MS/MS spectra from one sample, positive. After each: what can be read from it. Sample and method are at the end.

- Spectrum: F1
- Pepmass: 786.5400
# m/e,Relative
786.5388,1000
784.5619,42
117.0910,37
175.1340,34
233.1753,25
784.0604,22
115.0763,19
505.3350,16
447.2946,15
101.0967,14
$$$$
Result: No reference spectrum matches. No formula scored well. Small ions: 117.0910 C6H13O2+, 101.0967 C6H13O+. RT 8.3 min.

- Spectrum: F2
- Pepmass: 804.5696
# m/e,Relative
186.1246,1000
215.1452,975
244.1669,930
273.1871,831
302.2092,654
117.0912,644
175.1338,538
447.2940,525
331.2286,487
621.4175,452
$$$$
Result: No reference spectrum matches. No formula scored well. Small ions: 117.0912 C6H13O2+. RT 8.5 min.

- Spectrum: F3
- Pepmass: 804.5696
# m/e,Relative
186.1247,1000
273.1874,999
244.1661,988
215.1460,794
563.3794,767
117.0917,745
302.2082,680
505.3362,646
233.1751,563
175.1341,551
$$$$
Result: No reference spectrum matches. No formula scored well. Small ions: 117.0917 C6H13O2+. RT 8.4 min.

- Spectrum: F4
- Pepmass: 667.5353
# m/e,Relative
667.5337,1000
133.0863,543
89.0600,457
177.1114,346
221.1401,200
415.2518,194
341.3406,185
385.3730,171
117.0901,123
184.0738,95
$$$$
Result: [M+H]+ of C36H74O10; a weak lead is CCCCCCCCCCCCCCCCCCOCCOCCOCCOCCOCCOCCOCCOCCOCCO or something close to it. (p = 0.51). RT 8.2 min.
Annotated peaks: m/z 667.5337 precursor; m/z 341.3406 C22H45O2+; m/z 184.0738 C9H12O4+•
Chance of each structure for C36H74O10 [M+H]+: 0.40 CCCCCCCCCCCCCCCCCCOCCOCCOCCOCCOCCOCCOCCOCCOCCO; 0.60 none of these

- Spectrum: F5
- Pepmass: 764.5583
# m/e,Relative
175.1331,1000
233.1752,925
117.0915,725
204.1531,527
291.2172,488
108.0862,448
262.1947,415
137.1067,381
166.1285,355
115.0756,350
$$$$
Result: Ion formula probably C44H79NO7P+. A better scan would help confirm this. RT 8.3 min.

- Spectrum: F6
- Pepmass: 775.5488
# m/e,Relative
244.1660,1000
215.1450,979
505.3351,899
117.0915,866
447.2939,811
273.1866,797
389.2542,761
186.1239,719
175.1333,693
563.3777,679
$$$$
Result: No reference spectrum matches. No formula scored well. Small ions: 117.0915 C6H13O2+. RT 8.3 min.

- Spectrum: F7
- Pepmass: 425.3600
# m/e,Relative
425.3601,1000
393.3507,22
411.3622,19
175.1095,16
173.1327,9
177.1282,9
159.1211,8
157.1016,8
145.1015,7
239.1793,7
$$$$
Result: Composition C24H50NaO4+; not identified further. This ion alone may not settle the call. RT 8.4 min.

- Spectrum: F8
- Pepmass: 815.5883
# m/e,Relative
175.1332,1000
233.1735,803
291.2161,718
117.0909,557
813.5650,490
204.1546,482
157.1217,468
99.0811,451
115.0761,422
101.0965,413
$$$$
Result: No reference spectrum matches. No formula scored well. Small ions: 115.0761 C6H11O2+, 101.0965 C6H13O+, 99.0811 C6H11O+. RT 8.4 min.

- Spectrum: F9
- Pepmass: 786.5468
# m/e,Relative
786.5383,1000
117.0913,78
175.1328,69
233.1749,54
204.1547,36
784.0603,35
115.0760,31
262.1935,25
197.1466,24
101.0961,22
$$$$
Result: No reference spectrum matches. No formula scored well. Small ions: 117.0913 C6H13O2+, 115.0760 C6H11O2+, 101.0961 C6H13O+. RT 8.3 min.

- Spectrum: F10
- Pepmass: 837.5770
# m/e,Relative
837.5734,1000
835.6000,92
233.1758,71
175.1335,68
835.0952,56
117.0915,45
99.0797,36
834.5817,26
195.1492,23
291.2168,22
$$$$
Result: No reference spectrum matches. No formula scored well. Small ions: 117.0915 C6H13O2+. RT 8.4 min.

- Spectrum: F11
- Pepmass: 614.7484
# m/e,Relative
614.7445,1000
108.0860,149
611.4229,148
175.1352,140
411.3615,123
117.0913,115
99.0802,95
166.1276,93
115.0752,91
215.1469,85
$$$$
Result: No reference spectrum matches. No formula scored well. Small ions: 117.0913 C6H13O2+. RT 8.5 min.

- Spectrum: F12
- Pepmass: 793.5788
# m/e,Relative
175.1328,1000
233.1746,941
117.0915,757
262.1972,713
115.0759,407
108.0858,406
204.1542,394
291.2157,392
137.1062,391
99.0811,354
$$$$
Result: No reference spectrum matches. No formula scored well. Small ions: 117.0915 C6H13O2+, 115.0759 C6H11O2+, 99.0811 C6H11O+. RT 8.5 min.

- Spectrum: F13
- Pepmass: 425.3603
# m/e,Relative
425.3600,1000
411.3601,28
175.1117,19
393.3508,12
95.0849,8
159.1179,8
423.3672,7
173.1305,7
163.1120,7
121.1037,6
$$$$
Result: Composition C24H50NaO4+; not identified further. This ion alone may not settle the call. RT 8.4 min.

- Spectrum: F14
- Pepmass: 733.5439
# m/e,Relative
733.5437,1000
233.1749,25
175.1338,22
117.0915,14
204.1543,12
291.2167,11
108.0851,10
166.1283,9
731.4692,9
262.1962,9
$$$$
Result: Likely formula C38H78O11 ([M+Na]+, ion C38H78NaO11+). Class: Organooxygen compounds. This ion alone may not settle the call. (p = 0.86). RT 8.2 min.
Annotated peaks: m/z 733.5437 precursor; m/z 291.2167 C15H31O5+; m/z 233.1749 C12H25O4+; m/z 175.1338 C9H19O3+; m/z 117.0915 C6H13O2+

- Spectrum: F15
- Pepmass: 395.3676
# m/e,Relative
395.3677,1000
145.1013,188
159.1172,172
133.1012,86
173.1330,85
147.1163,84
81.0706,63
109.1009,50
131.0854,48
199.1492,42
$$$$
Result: Ion formula probably C29H47+. Class: Steroids and steroid derivatives. (p = 0.88). RT 8.2 min.
Annotated peaks: m/z 395.3677 precursor; m/z 199.1492 C15H19+; m/z 173.1330 C13H17+; m/z 159.1172 C12H15+; m/z 147.1163 C11H15+; m/z 145.1013 C11H13+; m/z 133.1012 C10H13+; m/z 131.0854 C10H11+; m/z 109.1009 C8H13+; m/z 81.0706 C6H9+
Chance of each structure: 0.19 Ikshusterol, CCC(CCC(C)C1CCC2C3C(O)C=C4CC(O)CCC4(C)C3CCC12C)C(C)C as [M+H-2H2O]+; 0.04 Stigmast-4-ene-3,6-diol, CCC(CCC(C)C1CCC2C3CC(O)C4=CC(O)CCC4(C)C3CCC12C)C(C)C as [M+H-2H2O]+; 0.04 CCC(CCC(C)C1CCC2C3C=CC4=CC=CCC4(C)C3CCC12C)C(C)C as [M+H]+; 0.73 none of these

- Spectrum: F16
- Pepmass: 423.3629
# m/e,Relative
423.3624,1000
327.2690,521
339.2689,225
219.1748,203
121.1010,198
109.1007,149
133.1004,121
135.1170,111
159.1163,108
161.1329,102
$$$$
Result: Likely formula C30H46O ([M+H]+, ion C30H47O+). (p = 0.84). RT 8.2 min.
Annotated peaks: m/z 423.3624 precursor; m/z 339.2689 C24H35O+; m/z 327.2690 C23H35O+; m/z 219.1748 C15H23O+; m/z 161.1329 C12H17+; m/z 159.1163 C12H15+; m/z 135.1170 C10H15+; m/z 133.1004 C10H13+; m/z 121.1010 C9H13+; m/z 109.1007 C8H13+

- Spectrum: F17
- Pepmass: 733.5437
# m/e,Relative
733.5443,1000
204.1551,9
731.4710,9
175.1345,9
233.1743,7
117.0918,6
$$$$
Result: Ion formula probably C38H78NaO11+. This ion alone may not settle the call. RT 8.2 min.

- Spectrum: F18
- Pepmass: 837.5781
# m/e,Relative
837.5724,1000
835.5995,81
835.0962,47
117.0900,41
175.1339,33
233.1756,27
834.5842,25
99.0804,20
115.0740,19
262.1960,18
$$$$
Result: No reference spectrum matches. No formula scored well. Small ions: 99.0804 C6H11O+. RT 8.4 min.

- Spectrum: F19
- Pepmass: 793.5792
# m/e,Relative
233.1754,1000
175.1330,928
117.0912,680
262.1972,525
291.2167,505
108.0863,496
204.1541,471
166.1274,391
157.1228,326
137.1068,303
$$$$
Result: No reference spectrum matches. No formula scored well. Small ions: 157.1228 C9H17O2+, 137.1068 C8H13N2+, 117.0912 C6H13O2+. RT 8.4 min.

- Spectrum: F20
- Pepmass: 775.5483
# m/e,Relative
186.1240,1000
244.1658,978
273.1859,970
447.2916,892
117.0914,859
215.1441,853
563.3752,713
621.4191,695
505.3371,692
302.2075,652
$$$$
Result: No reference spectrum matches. No formula scored well. Small ions: 117.0914 C6H13O2+. RT 8.3 min.

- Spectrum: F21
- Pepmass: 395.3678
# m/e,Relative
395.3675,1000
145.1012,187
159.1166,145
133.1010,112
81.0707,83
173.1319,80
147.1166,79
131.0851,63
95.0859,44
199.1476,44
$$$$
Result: Ion formula probably C29H47+. Class: Steroids and steroid derivatives. (p = 0.88). RT 8.2 min.
Annotated peaks: m/z 395.3675 precursor; m/z 199.1476 C15H19+; m/z 173.1319 C13H17+; m/z 159.1166 C12H15+; m/z 147.1166 C11H15+; m/z 145.1012 C11H13+; m/z 133.1010 C10H13+; m/z 131.0851 C10H11+; m/z 95.0859 C7H11+; m/z 81.0707 C6H9+
Chance of each structure: 0.19 Ikshusterol, CCC(CCC(C)C1CCC2C3C(O)C=C4CC(O)CCC4(C)C3CCC12C)C(C)C as [M+H-2H2O]+; 0.04 Stigmast-4-ene-3,6-diol, CCC(CCC(C)C1CCC2C3CC(O)C4=CC(O)CCC4(C)C3CCC12C)C(C)C as [M+H-2H2O]+; 0.04 CCC(CCC(C)C1CCC2C3C=CC4=CC=CCC4(C)C3CCC12C)C(C)C as [M+H]+; 0.73 none of these

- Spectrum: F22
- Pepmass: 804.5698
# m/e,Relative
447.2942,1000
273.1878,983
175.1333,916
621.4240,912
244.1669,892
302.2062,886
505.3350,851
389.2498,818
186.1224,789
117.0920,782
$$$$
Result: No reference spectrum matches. No formula scored well. RT 8.4 min.

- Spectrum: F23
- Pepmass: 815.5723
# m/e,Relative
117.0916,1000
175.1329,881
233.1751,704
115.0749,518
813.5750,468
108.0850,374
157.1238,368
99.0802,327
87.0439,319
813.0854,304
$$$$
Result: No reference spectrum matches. No formula scored well. Small ions: 117.0916 C6H13O2+, 87.0439 C4H7O2+. RT 8.4 min.

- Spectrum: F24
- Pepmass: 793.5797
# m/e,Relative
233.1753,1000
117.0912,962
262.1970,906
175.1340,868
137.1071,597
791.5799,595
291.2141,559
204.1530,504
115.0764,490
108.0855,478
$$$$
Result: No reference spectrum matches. No formula scored well. Small ions: 137.1071 C8H13N2+, 117.0912 C6H13O2+. RT 8.4 min.

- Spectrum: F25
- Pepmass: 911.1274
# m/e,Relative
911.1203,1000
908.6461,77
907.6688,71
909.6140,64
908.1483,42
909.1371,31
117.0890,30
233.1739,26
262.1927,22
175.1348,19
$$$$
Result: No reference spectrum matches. No formula scored well. RT 8.5 min.

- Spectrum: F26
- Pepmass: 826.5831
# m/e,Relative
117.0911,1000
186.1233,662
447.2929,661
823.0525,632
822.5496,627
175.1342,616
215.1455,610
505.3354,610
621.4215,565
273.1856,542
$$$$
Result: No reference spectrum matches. No formula scored well. Small ions: 117.0911 C6H13O2+. RT 8.4 min.

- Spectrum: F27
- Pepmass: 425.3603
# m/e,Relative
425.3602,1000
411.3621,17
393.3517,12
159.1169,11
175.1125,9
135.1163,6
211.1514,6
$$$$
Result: Composition C24H50NaO4+; not identified further. This ion alone may not settle the call. RT 8.4 min.

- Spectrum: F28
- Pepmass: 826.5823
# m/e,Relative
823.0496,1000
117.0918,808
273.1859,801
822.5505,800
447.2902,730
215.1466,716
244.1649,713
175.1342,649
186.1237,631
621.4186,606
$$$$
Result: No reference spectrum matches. No formula scored well. Small ions: 117.0918 C6H13O2+. RT 8.4 min.

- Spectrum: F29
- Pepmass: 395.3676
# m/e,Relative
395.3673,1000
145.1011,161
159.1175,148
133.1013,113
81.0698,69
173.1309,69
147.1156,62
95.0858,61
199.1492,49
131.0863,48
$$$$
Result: Ion formula probably C29H47+. Class: Steroids and steroid derivatives. (p = 0.88). RT 8.2 min.
Annotated peaks: m/z 395.3673 precursor; m/z 199.1492 C15H19+; m/z 159.1175 C12H15+; m/z 145.1011 C11H13+; m/z 133.1013 C10H13+; m/z 131.0863 C10H11+; m/z 95.0858 C7H11+; m/z 81.0698 C6H9+
Chance of each structure: 0.19 Ikshusterol, CCC(CCC(C)C1CCC2C3C(O)C=C4CC(O)CCC4(C)C3CCC12C)C(C)C as [M+H-2H2O]+; 0.04 Stigmast-4-ene-3,6-diol, CCC(CCC(C)C1CCC2C3CC(O)C4=CC(O)CCC4(C)C3CCC12C)C(C)C as [M+H-2H2O]+; 0.04 CCC(CCC(C)C1CCC2C3C=CC4=CC=CCC4(C)C3CCC12C)C(C)C as [M+H]+; 0.73 none of these

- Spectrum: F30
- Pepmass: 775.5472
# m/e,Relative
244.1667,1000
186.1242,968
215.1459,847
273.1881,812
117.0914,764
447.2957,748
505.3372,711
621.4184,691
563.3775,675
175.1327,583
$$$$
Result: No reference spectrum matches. No formula scored well. Small ions: 117.0914 C6H13O2+. RT 8.4 min.

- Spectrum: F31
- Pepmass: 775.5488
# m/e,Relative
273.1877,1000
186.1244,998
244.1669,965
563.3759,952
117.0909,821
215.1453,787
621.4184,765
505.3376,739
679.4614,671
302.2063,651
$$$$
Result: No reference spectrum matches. No formula scored well. RT 8.3 min.

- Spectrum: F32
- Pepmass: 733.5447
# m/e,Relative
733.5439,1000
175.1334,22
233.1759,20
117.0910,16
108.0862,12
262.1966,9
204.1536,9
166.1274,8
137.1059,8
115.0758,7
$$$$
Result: Likely formula C38H78O11 ([M+Na]+, ion C38H78NaO11+). Class: Organooxygen compounds. This ion alone may not settle the call. (p = 0.80). RT 8.2 min.
Annotated peaks: m/z 733.5439 precursor; m/z 233.1759 C12H25O4+; m/z 175.1334 C9H19O3+; m/z 117.0910 C6H13O2+; m/z 115.0758 C6H11O2+

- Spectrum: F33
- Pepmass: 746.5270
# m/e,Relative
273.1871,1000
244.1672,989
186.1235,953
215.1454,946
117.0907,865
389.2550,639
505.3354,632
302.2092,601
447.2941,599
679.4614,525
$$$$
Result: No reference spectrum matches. No formula scored well. RT 8.2 min.

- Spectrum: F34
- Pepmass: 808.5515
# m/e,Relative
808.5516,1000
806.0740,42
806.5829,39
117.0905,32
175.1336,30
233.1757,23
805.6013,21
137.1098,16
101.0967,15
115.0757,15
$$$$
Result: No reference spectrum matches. No formula scored well. Small ions: 115.0757 C6H11O2+, 101.0967 C6H13O+. RT 8.3 min.
